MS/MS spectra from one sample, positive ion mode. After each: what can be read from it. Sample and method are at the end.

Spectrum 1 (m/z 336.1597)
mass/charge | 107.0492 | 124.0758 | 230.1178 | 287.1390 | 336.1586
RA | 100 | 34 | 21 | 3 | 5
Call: [M+H]+ of C21H21NO3; a weak lead is 2-[[bis[(2-hydroxyphenyl)methyl]amino]methyl]phenol, Oc1ccccc1CN(Cc1ccccc1O)Cc1ccccc1O or something close to it. Observed at 5.2 min.
Chance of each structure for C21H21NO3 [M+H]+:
  2-[[bis[(2-hydroxyphenyl)methyl]amino]methyl]phenol, Oc1ccccc1CN(Cc1ccccc1O)Cc1ccccc1O, p=0.29
  something else, p=0.71
Fragment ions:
  m/z 107.0492 C7H7O+
  m/z 124.0758 C7H10NO+
  m/z 230.1178 C14H16NO2+
  m/z 336.1586 precursor

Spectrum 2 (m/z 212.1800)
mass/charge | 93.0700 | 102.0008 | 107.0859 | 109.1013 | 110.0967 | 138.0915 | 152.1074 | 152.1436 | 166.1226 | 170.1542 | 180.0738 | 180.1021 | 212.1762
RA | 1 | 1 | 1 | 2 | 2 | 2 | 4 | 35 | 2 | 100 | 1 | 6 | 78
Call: Unassigned. Observed at 5.2 min.

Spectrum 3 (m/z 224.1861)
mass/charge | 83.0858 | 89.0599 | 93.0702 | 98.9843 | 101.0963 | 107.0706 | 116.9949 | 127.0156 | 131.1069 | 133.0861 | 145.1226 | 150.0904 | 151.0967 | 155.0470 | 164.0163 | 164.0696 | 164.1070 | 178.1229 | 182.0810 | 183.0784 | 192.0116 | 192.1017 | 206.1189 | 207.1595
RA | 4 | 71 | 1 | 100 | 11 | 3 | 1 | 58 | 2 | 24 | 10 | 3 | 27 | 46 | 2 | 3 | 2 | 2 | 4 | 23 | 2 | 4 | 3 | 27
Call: Ion formula C10H26NO4+; adduct and structure open. Much of the strong signal is not assigned to this ion. Observed at 5.3 min.

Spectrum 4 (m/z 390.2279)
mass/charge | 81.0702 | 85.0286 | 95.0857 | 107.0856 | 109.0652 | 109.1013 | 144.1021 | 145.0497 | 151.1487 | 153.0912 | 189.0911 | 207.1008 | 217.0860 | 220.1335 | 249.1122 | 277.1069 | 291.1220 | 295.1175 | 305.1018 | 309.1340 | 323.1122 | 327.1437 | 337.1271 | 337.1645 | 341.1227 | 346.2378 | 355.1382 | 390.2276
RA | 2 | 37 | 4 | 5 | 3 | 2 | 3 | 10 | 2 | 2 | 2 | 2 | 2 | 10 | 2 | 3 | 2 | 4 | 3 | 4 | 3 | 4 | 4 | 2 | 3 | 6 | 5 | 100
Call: Best ion formula, uncertain: C22H32NO5+. This scan alone may not settle the call. Observed at 5.3 min.
Fragment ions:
  m/z 81.0702 C6H9+
  m/z 85.0286 C4H5O2+
  m/z 95.0857 C7H11+
  m/z 107.0856 C8H11+
  m/z 109.0652 C7H9O+
  m/z 109.1013 C8H13+
  m/z 144.1021 C7H14NO2+
  m/z 145.0497 C6H9O4+
  m/z 151.1487 C11H19+
  m/z 153.0912 C9H13O2+
  m/z 189.0911 C12H13O2+
  m/z 217.0860 C13H13O3+
  m/z 220.1335 C13H18NO2+
  m/z 249.1122 C14H17O4+
  m/z 277.1069 C15H17O5+
  m/z 346.2378 C21H32NO3+
  m/z 390.2276 precursor

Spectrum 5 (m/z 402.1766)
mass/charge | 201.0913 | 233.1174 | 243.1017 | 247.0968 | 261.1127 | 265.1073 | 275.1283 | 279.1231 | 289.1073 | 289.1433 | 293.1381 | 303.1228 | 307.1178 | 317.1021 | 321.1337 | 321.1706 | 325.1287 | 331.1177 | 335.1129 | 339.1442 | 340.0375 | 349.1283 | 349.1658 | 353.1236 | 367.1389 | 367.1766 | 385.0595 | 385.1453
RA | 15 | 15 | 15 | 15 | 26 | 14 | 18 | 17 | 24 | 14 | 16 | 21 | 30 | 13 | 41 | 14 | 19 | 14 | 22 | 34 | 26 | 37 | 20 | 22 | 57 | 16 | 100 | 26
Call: Ion C18H28NO9+, likely [M+NH4]+ of C18H24O9; structure open. Observed at 5.2 min.
Fragment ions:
  m/z 201.0913 C13H13O2+
  m/z 233.1174 C14H17O3+
  m/z 243.1017 C15H15O3+
  m/z 261.1127 C15H17O4+
  m/z 265.1073 C14H17O5+
  m/z 275.1283 C16H19O4+
  m/z 279.1231 C15H19O5+
  m/z 289.1073 C16H17O5+
  m/z 289.1433 C17H21O4+
  m/z 293.1381 C16H21O5+
  m/z 303.1228 C17H19O5+
  m/z 307.1178 C16H19O6+
  m/z 317.1021 C17H17O6+
  m/z 321.1337 C17H21O6+
  m/z 325.1287 C16H21O7+
  m/z 331.1177 C18H19O6+
  m/z 335.1129 C17H19O7+
  m/z 339.1442 C17H23O7+
  m/z 349.1283 C18H21O7+
  m/z 353.1236 C17H21O8+
  m/z 367.1389 C18H23O8+

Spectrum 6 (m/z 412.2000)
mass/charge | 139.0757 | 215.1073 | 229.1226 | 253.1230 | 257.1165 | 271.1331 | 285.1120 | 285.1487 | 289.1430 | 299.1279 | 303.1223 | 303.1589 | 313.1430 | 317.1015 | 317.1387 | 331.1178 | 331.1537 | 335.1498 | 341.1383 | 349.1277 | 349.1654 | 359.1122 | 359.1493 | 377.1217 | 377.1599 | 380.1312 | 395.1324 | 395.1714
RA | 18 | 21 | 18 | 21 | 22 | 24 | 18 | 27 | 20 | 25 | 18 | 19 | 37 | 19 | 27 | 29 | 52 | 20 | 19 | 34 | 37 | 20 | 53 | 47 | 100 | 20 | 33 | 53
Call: By mass alone: 139.0757 C8H11O2+. Observed at 5.2 min.

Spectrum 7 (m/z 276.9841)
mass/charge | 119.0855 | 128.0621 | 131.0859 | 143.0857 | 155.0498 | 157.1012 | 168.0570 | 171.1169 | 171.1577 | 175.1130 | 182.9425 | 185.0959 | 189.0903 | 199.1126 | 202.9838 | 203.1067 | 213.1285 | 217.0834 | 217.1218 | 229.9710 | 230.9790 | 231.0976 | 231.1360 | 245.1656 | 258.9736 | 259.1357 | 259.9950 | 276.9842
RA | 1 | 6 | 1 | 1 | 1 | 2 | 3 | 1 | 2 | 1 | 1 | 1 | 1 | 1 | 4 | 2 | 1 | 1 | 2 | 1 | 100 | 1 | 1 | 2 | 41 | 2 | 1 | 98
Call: Likely inorganic or metal-containing ion. Observed at 5.1 min.

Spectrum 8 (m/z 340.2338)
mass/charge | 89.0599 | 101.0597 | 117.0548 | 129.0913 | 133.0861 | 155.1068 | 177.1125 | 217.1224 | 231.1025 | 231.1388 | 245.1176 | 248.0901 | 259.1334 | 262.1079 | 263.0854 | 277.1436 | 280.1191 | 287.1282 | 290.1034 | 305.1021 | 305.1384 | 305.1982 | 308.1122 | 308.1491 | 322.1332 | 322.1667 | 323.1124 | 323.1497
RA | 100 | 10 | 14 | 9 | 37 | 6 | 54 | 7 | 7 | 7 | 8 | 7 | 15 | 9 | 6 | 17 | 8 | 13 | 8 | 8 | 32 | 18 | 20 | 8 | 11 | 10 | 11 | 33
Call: Ion C15H34NO7+, likely [M+NH4]+ of C15H30O7; structure open. This scan alone may not settle the call. Observed at 5.3 min.
Fragment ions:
  m/z 89.0599 C4H9O2+
  m/z 101.0597 C5H9O2+
  m/z 117.0548 C5H9O3+
  m/z 129.0913 C7H13O2+
  m/z 133.0861 C6H13O3+
  m/z 155.1068 C9H15O2+
  m/z 177.1125 C8H17O4+

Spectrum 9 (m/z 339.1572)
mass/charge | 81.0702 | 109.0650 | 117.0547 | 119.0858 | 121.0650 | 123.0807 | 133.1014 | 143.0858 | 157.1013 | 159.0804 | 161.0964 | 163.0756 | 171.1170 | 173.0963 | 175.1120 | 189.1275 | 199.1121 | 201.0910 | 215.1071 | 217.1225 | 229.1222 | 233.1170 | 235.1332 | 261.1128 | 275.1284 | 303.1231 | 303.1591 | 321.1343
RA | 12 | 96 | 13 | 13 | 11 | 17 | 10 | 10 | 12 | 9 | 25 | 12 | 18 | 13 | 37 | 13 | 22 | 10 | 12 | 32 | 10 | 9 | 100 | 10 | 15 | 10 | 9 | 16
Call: Best ion formula, uncertain: C19H24NaO4+. This ion alone may not settle the call. Observed at 5.1 min.
Fragment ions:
  m/z 81.0702 C6H9+
  m/z 109.0650 C7H9O+
  m/z 117.0547 C5H9O3+
  m/z 119.0858 C9H11+
  m/z 121.0650 C8H9O+
  m/z 123.0807 C8H11O+
  m/z 133.1014 C10H13+
  m/z 143.0858 C11H11+
  m/z 157.1013 C12H13+
  m/z 159.0804 C11H11O+
  m/z 161.0964 C11H13O+
  m/z 163.0756 C10H11O2+
  m/z 171.1170 C13H15+
  m/z 173.0963 C12H13O+
  m/z 175.1120 C12H15O+
  m/z 189.1275 C13H17O+
  m/z 199.1121 C14H15O+
  m/z 201.0910 C13H13O2+
  m/z 215.1071 C14H15O2+
  m/z 217.1225 C14H17O2+
  m/z 229.1222 C15H17O2+
  m/z 233.1170 C14H17O3+
  m/z 235.1332 C14H19O3+
  m/z 261.1128 C15H17O4+
  m/z 275.1284 C16H19O4+
  m/z 303.1591 C18H23O4+

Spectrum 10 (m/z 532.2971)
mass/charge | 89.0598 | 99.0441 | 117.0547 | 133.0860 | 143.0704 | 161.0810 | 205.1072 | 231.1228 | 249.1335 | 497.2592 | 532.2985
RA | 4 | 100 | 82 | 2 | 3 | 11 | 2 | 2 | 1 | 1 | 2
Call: [M+NH4]+ of C22H42O13; a weak lead is O=C(O)CCOCCOCCOCCOCCOCCOCCOCCOCCOCCC(=O)O or something close to it. Likely class: Carboxylic acids and derivatives. Observed at 5.1 min.
Chance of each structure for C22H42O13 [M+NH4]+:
  O=C(O)CCOCCOCCOCCOCCOCCOCCOCCOCCOCCC(=O)O, p=0.38
  O=C(CCOCCC(=O)OCCOCCOCCOCCO)OCCOCCOCCOCCO (in silico), p=0.05
  something else, p=0.57
Fragment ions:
  m/z 99.0441 C5H7O2+
  m/z 117.0547 C5H9O3+
  m/z 161.0810 C7H13O4+
  m/z 532.2985 precursor

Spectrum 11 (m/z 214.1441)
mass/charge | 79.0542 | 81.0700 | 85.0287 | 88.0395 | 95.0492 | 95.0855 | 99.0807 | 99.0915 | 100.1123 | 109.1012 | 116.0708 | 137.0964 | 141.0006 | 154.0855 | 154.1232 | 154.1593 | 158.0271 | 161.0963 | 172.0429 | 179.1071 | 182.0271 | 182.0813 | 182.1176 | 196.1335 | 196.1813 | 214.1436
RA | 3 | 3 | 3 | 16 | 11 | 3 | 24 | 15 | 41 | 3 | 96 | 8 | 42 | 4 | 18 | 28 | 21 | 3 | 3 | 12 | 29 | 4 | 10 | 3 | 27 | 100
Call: Ion C11H20NO3+, likely [M+H]+ of C11H19NO3; structure open. Likely class: Carboxylic acids and derivatives. Observed at 5.1 min.
Chance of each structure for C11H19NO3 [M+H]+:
  1-hexanoylpyrrolidine-2-carboxylic acid, CCCCCC(=O)N1CCCC1C(=O)O, p=0.11
  something else, p=0.89
Fragment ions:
  m/z 88.0395 C3H6NO2+
  m/z 95.0492 C6H7O+
  m/z 99.0807 C6H11O+
  m/z 100.1123 C6H14N+
  m/z 116.0708 C5H10NO2+
  m/z 137.0964 C9H13O+
  m/z 154.1232 C9H16NO+
  m/z 179.1071 C11H15O2+
  m/z 182.1176 C10H16NO2+
  m/z 214.1436 precursor

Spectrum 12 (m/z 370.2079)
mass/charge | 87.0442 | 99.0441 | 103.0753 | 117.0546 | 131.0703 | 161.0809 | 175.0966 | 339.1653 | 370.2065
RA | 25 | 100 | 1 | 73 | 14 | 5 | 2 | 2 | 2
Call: [M+NH4]+ of C15H28O9; a weak lead is COC(=O)CCOCCOCCOCCOCCOCCC(=O)O or something close to it. Likely class: Carboxylic acids and derivatives. Observed at 5.2 min.
Chance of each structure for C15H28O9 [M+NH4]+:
  COC(=O)CCOCCOCCOCCOCCOCCC(=O)O, p=0.36
  COC(=O)CCOCCOCCOCCOCCOCC(=O)OC, p=0.16
  something else, p=0.48
Fragment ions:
  m/z 87.0442 C4H7O2+
  m/z 99.0441 C5H7O2+
  m/z 117.0546 C5H9O3+
  m/z 131.0703 C6H11O3+
  m/z 161.0809 C7H13O4+
  m/z 370.2065 precursor

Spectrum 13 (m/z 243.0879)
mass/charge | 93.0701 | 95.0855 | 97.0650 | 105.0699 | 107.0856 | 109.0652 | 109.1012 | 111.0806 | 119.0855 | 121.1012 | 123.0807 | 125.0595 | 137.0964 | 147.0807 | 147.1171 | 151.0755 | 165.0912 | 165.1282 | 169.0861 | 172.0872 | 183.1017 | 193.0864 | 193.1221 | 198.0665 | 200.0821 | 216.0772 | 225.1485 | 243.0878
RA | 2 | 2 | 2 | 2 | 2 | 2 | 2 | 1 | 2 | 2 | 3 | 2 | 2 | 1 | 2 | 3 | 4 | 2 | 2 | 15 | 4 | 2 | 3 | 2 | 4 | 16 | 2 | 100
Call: Likely lumichrome, Cc1cc2nc3[nH]c(=O)[nH]c(=O)c3nc2cc1C or a close isomer (C12H10N4O2, [M+H]+). Observed at 5.3 min.

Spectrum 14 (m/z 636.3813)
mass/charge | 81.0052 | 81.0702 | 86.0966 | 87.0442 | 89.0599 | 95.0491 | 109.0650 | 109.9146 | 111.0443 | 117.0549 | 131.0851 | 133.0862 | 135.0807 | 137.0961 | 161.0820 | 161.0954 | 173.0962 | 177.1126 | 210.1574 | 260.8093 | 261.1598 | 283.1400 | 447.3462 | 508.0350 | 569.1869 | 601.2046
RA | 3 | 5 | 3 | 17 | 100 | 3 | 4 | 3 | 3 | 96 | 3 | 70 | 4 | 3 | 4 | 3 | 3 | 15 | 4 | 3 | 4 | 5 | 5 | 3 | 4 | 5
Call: Likely COC(=O)COCCOCCOCCOCCOCCOCCOCCOCCOCCOCCOCCOCCO (C27H54O15, [M+NH4]+). Likely class: Carboxylic acids and derivatives. Observed at 5.3 min.
Chance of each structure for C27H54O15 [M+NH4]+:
  COC(=O)COCCOCCOCCOCCOCCOCCOCCOCCOCCOCCOCCOCCO, p=0.71
  O=C(O)CCOCCOCCOCCOCCOCCOCCOCCOCCOCCOCCOCCOCCO, p=0.06
  something else, p=0.23
Fragment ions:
  m/z 81.0702 C6H9+
  m/z 87.0442 C4H7O2+
  m/z 89.0599 C4H9O2+ (*CCOCCO)
  m/z 117.0549 C5H9O3+
  m/z 133.0862 C6H13O3+ (*CCOCCOCCO)
  m/z 135.0807 C9H11O+
  m/z 161.0820 C7H13O4+
  m/z 177.1126 C8H17O4+ (*CCOCCOCCOCCO)
  m/z 283.1400 C11H23O8+

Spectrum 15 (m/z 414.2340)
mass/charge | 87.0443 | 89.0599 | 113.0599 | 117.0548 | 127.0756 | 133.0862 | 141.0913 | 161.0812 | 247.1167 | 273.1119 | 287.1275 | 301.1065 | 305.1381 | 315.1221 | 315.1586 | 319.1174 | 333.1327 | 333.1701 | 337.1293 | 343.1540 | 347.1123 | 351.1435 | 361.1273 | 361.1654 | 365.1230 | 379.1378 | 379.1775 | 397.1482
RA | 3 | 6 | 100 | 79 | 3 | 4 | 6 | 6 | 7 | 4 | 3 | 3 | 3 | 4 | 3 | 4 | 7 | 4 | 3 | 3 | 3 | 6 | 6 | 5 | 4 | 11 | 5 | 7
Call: Best ion formula, uncertain: C17H36NO10+. Observed at 5.1 min.
Fragment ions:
  m/z 89.0599 C4H9O2+
  m/z 113.0599 C6H9O2+
  m/z 117.0548 C5H9O3+
  m/z 133.0862 C6H13O3+
  m/z 141.0913 C8H13O2+
  m/z 161.0812 C7H13O4+

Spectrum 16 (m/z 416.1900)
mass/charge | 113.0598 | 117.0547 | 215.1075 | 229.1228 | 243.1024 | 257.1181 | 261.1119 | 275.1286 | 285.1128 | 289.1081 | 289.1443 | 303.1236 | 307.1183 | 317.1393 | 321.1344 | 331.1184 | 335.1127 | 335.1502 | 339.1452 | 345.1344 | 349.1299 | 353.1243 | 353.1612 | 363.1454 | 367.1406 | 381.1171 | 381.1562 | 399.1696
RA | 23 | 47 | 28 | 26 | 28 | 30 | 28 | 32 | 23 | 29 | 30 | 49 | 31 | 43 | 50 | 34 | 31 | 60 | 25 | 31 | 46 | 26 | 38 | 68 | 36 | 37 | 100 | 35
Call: Ion C19H30NO9+, likely [M+NH4]+ of C19H26O9; structure open. Observed at 5.2 min.
Fragment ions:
  m/z 113.0598 C6H9O2+
  m/z 117.0547 C5H9O3+
  m/z 215.1075 C14H15O2+
  m/z 257.1181 C16H17O3+
  m/z 275.1286 C16H19O4+
  m/z 285.1128 C17H17O4+
  m/z 289.1081 C16H17O5+
  m/z 289.1443 C17H21O4+
  m/z 303.1236 C17H19O5+
  m/z 307.1183 C16H19O6+
  m/z 317.1393 C18H21O5+
  m/z 321.1344 C17H21O6+
  m/z 331.1184 C18H19O6+
  m/z 335.1127 C17H19O7+
  m/z 335.1502 C18H23O6+
  m/z 339.1452 C17H23O7+
  m/z 345.1344 C19H21O6+
  m/z 353.1243 C17H21O8+
  m/z 363.1454 C19H23O7+

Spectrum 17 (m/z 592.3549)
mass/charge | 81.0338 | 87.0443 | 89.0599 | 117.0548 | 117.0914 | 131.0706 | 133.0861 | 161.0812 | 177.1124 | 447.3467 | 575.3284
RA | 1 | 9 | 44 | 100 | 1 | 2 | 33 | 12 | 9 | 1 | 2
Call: Likely COC(=O)COCCOCCOCCOCCOCCOCCOCCOCCOCCOCCOCCO (C25H50O14, [M+NH4]+). Likely class: Carboxylic acids and derivatives. Observed at 5.1 min.
Chance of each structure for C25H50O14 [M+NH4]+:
  COC(=O)COCCOCCOCCOCCOCCOCCOCCOCCOCCOCCOCCO, p=0.74
  something else, p=0.26
Fragment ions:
  m/z 87.0443 C4H7O2+
  m/z 89.0599 C4H9O2+ (*CCOCCO)
  m/z 117.0548 C5H9O3+
  m/z 133.0861 C6H13O3+ (*CCOCCOCCO)
  m/z 161.0812 C7H13O4+
  m/z 177.1124 C8H17O4+ (*CCOCCOCCOCCO)

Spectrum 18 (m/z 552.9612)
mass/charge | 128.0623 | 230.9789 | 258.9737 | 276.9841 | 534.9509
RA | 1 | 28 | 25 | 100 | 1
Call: Likely inorganic or metal-containing ion. Observed at 5.0 min.

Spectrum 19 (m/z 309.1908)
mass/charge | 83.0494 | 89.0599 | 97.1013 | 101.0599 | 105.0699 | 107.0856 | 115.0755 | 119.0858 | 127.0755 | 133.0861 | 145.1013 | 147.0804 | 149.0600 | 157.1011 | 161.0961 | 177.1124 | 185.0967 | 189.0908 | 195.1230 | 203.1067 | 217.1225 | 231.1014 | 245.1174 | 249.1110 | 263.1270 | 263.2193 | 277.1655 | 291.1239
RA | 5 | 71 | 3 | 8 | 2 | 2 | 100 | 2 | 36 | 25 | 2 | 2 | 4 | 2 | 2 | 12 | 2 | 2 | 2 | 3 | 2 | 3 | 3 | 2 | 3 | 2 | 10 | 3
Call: Best ion formula, uncertain: C14H29O7+. This ion alone may not settle the call. Observed at 5.3 min.
Fragment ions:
  m/z 83.0494 C5H7O+
  m/z 89.0599 C4H9O2+
  m/z 101.0599 C5H9O2+
  m/z 115.0755 C6H11O2+
  m/z 127.0755 C7H11O2+
  m/z 133.0861 C6H13O3+
  m/z 177.1124 C8H17O4+
  m/z 277.1655 C13H25O6+

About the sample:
Source given for the study: environmental samples
Instrument: Q Exactive
Preparation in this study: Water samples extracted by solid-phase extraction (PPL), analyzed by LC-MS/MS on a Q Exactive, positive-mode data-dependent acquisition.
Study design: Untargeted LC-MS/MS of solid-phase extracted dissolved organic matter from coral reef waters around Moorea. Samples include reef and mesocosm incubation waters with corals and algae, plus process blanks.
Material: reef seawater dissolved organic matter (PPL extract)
Extract: solid-phase extraction (PPL)
Setting: coral reef, Moorea
Data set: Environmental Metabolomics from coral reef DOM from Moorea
